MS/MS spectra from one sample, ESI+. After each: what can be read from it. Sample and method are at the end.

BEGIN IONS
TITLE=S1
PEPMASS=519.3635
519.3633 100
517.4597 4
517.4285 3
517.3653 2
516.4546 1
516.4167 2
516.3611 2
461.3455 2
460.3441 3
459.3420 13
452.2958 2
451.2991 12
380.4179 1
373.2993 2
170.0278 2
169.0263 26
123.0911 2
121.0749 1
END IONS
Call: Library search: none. Formula: undetermined. Mass differences fit C2H4O2 to 459.3420, C5H8 to 451.2991. Eluted at 7.3 min.

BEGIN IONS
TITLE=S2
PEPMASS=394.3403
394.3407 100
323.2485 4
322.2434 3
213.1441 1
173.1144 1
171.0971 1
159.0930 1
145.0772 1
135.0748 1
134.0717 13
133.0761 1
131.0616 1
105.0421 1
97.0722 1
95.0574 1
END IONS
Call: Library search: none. Formula: undetermined. Low-mass fragments fit 134.0717 C7H8N3+, 133.0761 C8H9N2+. Eluted at 7.3 min.

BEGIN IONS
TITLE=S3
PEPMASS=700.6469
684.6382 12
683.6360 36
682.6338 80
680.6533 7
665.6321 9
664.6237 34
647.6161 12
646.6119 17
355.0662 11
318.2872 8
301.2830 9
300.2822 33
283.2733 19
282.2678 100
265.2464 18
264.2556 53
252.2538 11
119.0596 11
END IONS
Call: Best ion formula, uncertain: C42H86NO6+. A better scan would help confirm this. Eluted at 7.3 min.

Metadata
Source: Trachymyrmex septentrionalis and its fungal garden
Instrument: impact HD
Study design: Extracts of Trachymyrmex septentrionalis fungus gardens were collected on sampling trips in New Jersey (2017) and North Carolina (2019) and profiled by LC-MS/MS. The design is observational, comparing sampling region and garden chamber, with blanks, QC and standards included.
Run details: latitude and longitude as deposited: 39.78 N, 74.63 W; material: fungus garden; extract: dichloromethane:methanol 2:1
Title: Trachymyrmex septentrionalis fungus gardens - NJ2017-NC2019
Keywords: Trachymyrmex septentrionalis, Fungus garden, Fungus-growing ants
